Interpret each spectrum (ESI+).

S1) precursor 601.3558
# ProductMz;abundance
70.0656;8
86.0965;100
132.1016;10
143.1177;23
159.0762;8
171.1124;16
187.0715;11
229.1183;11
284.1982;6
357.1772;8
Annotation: Likely formula C27H48N6O9 ([M+H]+, ion C27H49N6O9+). Elutes at 3.0 min.

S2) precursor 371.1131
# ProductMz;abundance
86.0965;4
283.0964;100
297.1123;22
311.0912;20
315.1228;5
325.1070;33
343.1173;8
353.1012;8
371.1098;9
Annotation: Precursor loses CH2O2 to 325.1070, C2H4O2 to 311.0912, C2H2O3 to 297.1123. Likely formula C20H18O7 ([M+H]+, ion C20H19O7+). Elutes at 3.0 min.

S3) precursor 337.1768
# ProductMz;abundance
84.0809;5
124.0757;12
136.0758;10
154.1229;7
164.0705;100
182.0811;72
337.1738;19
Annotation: Low-mass fragments fit 154.1229 C9H16NO+, 136.0758 C8H10NO+, 124.0757 C7H10NO+. Tentative formulas, best first: C17H25N2O5+, score 0.12. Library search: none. Elutes at 3.0 min.

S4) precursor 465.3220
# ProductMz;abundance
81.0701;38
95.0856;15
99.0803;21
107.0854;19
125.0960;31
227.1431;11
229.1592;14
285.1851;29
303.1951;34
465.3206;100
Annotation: Low-mass fragments fit 125.0960 C8H13O+, 107.0854 C8H11+, 99.0803 C6H11O+, 95.0856 C7H11+, 81.0701 C6H9+. Tentative formulas, best first: C28H41N4O2+, score 0.19. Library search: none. Elutes at 3.0 min.

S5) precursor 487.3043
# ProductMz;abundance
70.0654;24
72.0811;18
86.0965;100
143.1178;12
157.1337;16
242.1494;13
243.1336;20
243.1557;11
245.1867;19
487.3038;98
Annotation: Low-mass fragments fit 157.1337 C8H17N2O+, 143.1178 C7H15N2O+, 86.0965 C5H12N+, 72.0811 C4H10N+, 70.0654 C4H8N+. Often a marker: 86.0965 (leucine or isoleucine immonium), 70.0654 (proline immonium); isomers are possible. Formula: undetermined. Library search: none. Elutes at 3.0 min.

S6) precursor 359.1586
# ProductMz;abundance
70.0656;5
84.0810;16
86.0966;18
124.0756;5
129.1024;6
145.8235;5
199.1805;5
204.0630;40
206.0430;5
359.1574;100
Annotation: Low-mass fragments fit 129.1024 C6H13N2O+, 124.0756 C7H10NO+, 86.0966 C5H12N+, 84.0810 C5H10N+, 70.0656 C4H8N+. Often a marker: 86.0966 (leucine or isoleucine immonium), 84.0810 (lysine or pipecolate immonium); isomers are possible. Formula: undetermined. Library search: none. Elutes at 3.0 min.

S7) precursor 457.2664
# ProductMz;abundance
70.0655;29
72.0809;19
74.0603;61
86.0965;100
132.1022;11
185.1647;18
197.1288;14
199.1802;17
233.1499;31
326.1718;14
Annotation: Likely formula C21H36N4O7 ([M+H]+, ion C21H37N4O7+). Likely class: Polypeptides. Elutes at 3.1 min.

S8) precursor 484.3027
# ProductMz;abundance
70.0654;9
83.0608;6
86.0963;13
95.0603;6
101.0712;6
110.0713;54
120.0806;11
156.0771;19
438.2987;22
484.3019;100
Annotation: Precursor loses CH2O2 to 438.2987. Likely formula C24H41N3O7 ([M+H]+, ion C24H42N3O7+). Elutes at 3.1 min.
Structure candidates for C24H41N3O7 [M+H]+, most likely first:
  CC(CCCCCCCCCC(=O)NC(Cc1cnc[nH]1)C(=O)O)OC1OC(C)C(O)CC1O (in silico) 11%
  none of these 89%

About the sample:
Organism or sample type: Homo sapiens
MS platform: Q Exactive
Material: feces
Time: 14 days after diet start
Clinical group: rheumatoid arthritis
Treatment: Rox diet
Study: Pilot Data - Human Rheumatoid arthritis
Accession: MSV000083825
